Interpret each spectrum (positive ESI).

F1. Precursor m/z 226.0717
84.9598[6%]
95.0491[10%] (C6H7O+)
110.0601[11%] (C6H8NO+)
122.0600[8%] (C7H8NO+)
123.0440[11%] (C7H7O2+)
138.0550[7%] (C7H8NO2+ (loss of C3H4O3))
151.0262[4%]
162.0075[9%]
166.0499[100%] (C8H8NO3+ (loss of C2H4O2))
167.0534[10%]
Result: Tentatively HDMBOA, COc1ccc2c(c1)OC(O)C(=O)N2OC (C10H11NO5, [M+H]+). Estimated probability 0.64. Eluted at 2.4 min.
Possible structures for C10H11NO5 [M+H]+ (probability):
- HDMBOA, COc1ccc2c(c1)OC(O)C(=O)N2OC (64%)
- 4-hydroxy-2,7-dimethoxy-1,4-benzoxazin-3-one, COc1ccc2c(c1)OC(OC)C(=O)N2O (4%)
- COC(=O)C(=O)Nc1cc(OC)ccc1O (in silico) (3%)
- something else (29%)

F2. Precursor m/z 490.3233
87.0442[18%] (C4H7O2+)
89.0598[100%] (C4H9O2+)
90.0640[7%]
123.1176[3%]
131.0713[4%]
133.0860[70%] (C6H13O3+)
177.1120[18%] (C8H17O4+)
216.1230[16%] (C10H18NO4+)
229.1581[3%]
473.3031[4%]
Result: Ion formula probably C21H48NO11+. Estimated probability 0.61. Eluted at 2.4 min.
Possible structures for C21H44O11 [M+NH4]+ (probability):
- COCCOCCOCCOCCOCCOCCOCCOCCOCCOCCO (37%)
- something else (63%)

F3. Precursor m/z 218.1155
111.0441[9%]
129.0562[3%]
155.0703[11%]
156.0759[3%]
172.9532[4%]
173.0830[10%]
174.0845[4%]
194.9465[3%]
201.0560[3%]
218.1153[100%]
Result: Ion C11H17NNaO2+, likely [M+Na]+ of C11H17NO2; structure open. Eluted at 2.4 min.

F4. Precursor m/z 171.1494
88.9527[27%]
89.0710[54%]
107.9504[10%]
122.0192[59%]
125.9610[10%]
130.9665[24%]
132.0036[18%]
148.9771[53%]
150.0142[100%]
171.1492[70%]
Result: Composition C9H19N2O+; not identified further. Another ion of the same compound would help confirm this. Some main peaks are unassigned, so the spectrum may be mixed. Eluted at 2.4 min.

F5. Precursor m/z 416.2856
86.0972[8%]
87.0441[14%] (C4H7O2+)
89.0598[100%] (C4H9O2+)
90.0640[6%]
131.0713[1%]
133.0860[56%] (C6H13O3+)
134.0908[2%]
177.1121[25%] (C8H17O4+)
283.1767[4%]
399.2647[2%]
Result: Ion C18H42NO9+, likely [M+NH4]+ of C18H38O9; structure open. Likely class: Organooxygen compounds. Estimated probability 0.81. Eluted at 2.4 min.
Possible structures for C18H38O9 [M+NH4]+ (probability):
- 3,6,9,12,15,18,21,24-octaoxahexacosan-1-ol, CCOCCOCCOCCOCCOCCOCCOCCOCCO (41%)
- something else (59%)

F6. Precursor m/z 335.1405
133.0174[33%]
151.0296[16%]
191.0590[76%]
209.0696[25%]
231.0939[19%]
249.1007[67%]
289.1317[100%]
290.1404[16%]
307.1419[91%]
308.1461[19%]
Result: Probably not a sample metabolite as such: calcium adduct ion, CaC17H24N2ONa+. Estimated probability 0.54. Eluted at 2.4 min.

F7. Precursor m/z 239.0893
89.0599[12%] (C4H9O2+)
103.0754[100%] (C5H11O2+)
107.0866[7%] (C8H11+)
133.1030[9%]
137.0958[13%] (C9H13O+)
147.1020[16%] (C7H15O3+ (loss of C3HNaO2))
154.1227[18%]
196.1357[14%]
223.1573[9%]
239.0892[81%] (C10H16NaO5+ (precursor))
Result: Tentatively Lactone G (AA-DEG), O=C1CCCCC(=O)OCCOCCO1 (C10H16O5, [M+Na]+). Another ion of the same compound would help confirm this. Estimated probability 0.58. Eluted at 2.4 min.

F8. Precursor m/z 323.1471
89.0598[21%] (C4H9O2+)
133.0862[26%] (C6H13O3+)
221.0979[3%]
232.9307[4%]
250.9416[3%]
305.1351[14%] (C15H22NaO5+ (loss of H2O))
306.1430[3%] (C15H23NaO5+•)
307.1204[3%]
307.1526[6%]
323.1469[100%] (C15H24NaO6+ (precursor))
Result: Ion C15H24NaO6+, likely [M+Na]+ of C15H24O6; structure open. Estimated probability 0.74. Eluted at 2.4 min.

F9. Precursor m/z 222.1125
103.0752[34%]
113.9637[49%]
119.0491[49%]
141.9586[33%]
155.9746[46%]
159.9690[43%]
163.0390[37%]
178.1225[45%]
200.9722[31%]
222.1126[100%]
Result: Ion formula probably C12H16NO3+. Eluted at 2.4 min.

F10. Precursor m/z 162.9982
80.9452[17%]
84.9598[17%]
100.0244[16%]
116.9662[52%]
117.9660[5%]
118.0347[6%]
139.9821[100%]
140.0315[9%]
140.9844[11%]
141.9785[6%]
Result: Likely inorganic or metal-containing ion. Estimated probability 0.80. Eluted at 2.4 min.

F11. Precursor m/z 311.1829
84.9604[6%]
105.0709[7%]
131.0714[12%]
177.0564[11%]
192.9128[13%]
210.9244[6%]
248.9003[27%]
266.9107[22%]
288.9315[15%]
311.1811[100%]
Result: Formula: undetermined. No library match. Eluted at 2.4 min.

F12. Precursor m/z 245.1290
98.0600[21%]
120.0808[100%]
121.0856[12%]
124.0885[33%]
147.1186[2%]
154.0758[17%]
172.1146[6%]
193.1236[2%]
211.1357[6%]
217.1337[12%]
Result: Losses from the precursor: CO to 217.1337. Candidate ion formulas, none certain: C14H17N2O2+ (score 0.77, explains 50%). Under C14H17N2O2+: main product ions: 217.1337 C13H17N2O+, 120.0808 C8H10N+, 98.0600 C5H8NO+. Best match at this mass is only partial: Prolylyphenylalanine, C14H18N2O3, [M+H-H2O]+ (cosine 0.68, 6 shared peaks). Eluted at 2.4 min.

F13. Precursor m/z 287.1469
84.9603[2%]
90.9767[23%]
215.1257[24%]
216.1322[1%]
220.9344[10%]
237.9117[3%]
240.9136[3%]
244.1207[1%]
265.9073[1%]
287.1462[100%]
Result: Ion formula probably C12H24NaO6+. Eluted at 2.4 min.

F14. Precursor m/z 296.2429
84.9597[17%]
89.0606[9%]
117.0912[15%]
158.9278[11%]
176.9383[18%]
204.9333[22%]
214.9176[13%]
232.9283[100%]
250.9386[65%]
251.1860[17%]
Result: Likely inorganic or metal-containing ion. This scan alone may not settle the call. Estimated probability 0.78. Eluted at 2.5 min.

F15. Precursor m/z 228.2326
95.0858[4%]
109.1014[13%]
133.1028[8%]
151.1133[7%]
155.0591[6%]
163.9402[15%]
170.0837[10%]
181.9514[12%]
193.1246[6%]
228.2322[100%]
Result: Ion formula probably C14H30NO+. Eluted at 2.5 min.

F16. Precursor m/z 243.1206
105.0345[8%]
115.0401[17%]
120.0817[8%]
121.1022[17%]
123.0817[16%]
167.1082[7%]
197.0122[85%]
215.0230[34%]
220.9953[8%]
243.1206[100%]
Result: Formula: undetermined. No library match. Eluted at 2.5 min.

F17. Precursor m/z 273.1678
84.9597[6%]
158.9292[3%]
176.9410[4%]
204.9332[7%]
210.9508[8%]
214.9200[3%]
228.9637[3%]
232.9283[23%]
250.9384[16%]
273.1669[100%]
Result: Ion formula probably C12H26NaO5+. Another ion of the same compound would help confirm this. Eluted at 2.5 min.

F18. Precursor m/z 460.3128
87.0442[20%] (C4H7O2+)
89.0598[100%] (C4H9O2+)
102.0922[3%]
131.0713[3%]
133.0861[66%] (C6H13O3+)
134.0902[4%]
140.0696[4%]
177.1121[19%] (C8H17O4+)
443.2914[3%]
447.3574[3%]
Result: Tentatively PEG-10EO, CCOCCOCCOCCOCCOCCOCCOCCOCCOCCO (C20H42O10, [M+NH4]+). Likely class: Organooxygen compounds. Estimated probability 0.52. Eluted at 2.5 min.
Possible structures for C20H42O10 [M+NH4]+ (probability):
- PEG-10EO, CCOCCOCCOCCOCCOCCOCCOCCOCCOCCO (52%)
- something else (48%)

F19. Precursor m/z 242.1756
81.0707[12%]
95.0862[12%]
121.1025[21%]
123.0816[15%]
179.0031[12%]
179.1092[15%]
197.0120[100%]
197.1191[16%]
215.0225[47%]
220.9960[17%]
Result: Ion formula probably C13H24NO3+. Some main peaks are unassigned, so the spectrum may be mixed. Eluted at 2.5 min.

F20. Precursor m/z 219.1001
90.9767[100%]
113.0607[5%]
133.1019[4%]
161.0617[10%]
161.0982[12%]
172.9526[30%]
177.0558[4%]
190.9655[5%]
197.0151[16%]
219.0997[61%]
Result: Composition C11H16NaO3+; not identified further. Another ion of the same compound would help confirm this. Some main peaks are unassigned, so the spectrum may be mixed. Eluted at 2.5 min.

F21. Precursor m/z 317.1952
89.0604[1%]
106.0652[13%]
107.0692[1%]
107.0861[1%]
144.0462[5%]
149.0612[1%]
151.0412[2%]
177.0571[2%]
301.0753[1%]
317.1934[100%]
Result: By mass alone: 107.0861 C8H11+, 106.0652 C7H8N+, 89.0604 C4H9O2+. Formula: undetermined. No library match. Eluted at 2.5 min.

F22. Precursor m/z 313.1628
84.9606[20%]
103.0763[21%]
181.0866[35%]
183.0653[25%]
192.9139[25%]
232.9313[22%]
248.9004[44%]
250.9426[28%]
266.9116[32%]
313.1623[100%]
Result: Ion formula probably C14H26NaO6+. This scan alone may not settle the call. Some main peaks are unassigned, so the spectrum may be mixed. Eluted at 2.6 min.

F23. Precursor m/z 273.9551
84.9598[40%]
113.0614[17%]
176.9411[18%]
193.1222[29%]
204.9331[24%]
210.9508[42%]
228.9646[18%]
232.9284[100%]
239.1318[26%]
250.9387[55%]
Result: Likely inorganic or metal-containing ion. This scan alone may not settle the call. Estimated probability 0.78. Eluted at 2.6 min.

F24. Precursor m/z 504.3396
87.0442[21%] (C4H7O2+)
89.0598[100%] (C4H9O2+)
90.0634[5%]
131.0714[2%]
133.0860[56%] (C6H13O3+)
134.0905[5%]
140.0697[4%]
177.1120[17%] (C8H17O4+)
221.1410[3%]
447.3539[4%]
Result: Tentatively CCOCCOCCOCCOCCOCCOCCOCCOCCOCCOCCO (C22H46O11, [M+NH4]+). Likely class: Organooxygen compounds. Estimated probability 0.62. Eluted at 2.6 min.
Possible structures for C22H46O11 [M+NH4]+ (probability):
- CCOCCOCCOCCOCCOCCOCCOCCOCCOCCOCCO (62%)
- OCCOCCOCCOCCOCCCCOCCOCCOCCOCCOCCO (3%)
- something else (35%)

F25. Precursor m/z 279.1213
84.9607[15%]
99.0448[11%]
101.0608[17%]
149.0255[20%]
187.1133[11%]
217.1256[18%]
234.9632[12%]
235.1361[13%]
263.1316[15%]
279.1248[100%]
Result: By mass alone: 99.0448 C5H7O2+. Formula: undetermined. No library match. Eluted at 2.6 min.

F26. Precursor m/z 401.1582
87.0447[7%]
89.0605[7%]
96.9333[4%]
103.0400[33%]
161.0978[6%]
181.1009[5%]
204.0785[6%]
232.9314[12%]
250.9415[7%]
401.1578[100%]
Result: Ion formula probably C22H25O7+. This scan alone may not settle the call. Eluted at 2.6 min.

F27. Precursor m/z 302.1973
84.9603[16%]
86.0973[34%] (C5H12N+)
89.0605[13%] (C4H9O2+)
95.0862[16%] (C7H11+)
114.1038[20%]
137.0609[18%]
144.0444[100%] (C9H6NO+)
144.1020[95%] (C7H14NO2+)
237.9114[18%]
285.1458[14%]
Result: Composition C15H28NO5+; not identified further. This scan alone may not settle the call. Estimated probability 0.92. Eluted at 2.6 min.

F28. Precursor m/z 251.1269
101.0598[100%] (C5H9O2+)
104.1070[19%]
107.0867[8%]
109.0651[15%] (C7H9O+)
145.1028[8%]
175.0776[8%]
175.1140[9%]
191.1095[10%]
233.1208[10%]
251.1254[29%] (C14H19O4+ (precursor))
Result: Ion formula probably C14H19O4+. This scan alone may not settle the call. Estimated probability 0.78. Eluted at 2.6 min.

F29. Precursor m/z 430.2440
81.0701[8%] (C6H9+)
89.0598[33%] (C4H9O2+)
102.0913[7%] (C5H12NO+)
115.0392[10%] (C5H7O3+)
123.1169[25%] (C9H15+)
133.0860[28%] (C6H13O3+)
159.0654[26%] (C7H11O4+)
216.1233[100%] (C10H18NO4+)
217.1276[13%]
430.2442[28%] (C21H36NO8+ (precursor))
Result: Tentatively COC(=O)CCC(=O)OCCN1C(C)(C)CC(OC(=O)CCC(=O)OC)CC1(C)C (C21H35NO8, [M+H]+). Estimated probability 0.65. Eluted at 2.6 min.
Possible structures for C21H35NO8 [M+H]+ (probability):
- COC(=O)CCC(=O)OCCN1C(C)(C)CC(OC(=O)CCC(=O)OC)CC1(C)C (65%)
- something else (35%)

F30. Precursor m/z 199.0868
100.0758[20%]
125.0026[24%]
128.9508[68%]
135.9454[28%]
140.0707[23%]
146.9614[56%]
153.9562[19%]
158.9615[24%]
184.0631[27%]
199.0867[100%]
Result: Formula: undetermined. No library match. Eluted at 2.6 min.

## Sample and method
Organism or sample type: Zea mays with Bacillus subtilis
Acquired on: Q-Exactive
Study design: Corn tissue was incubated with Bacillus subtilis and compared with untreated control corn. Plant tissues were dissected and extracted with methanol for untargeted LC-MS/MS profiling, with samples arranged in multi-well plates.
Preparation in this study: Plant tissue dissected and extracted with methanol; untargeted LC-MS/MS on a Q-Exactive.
Extract: methanol
Material: corn plant tissue
Treatment: Bacillus subtilis inoculation
Project: Corn-Bacillus Interaction V
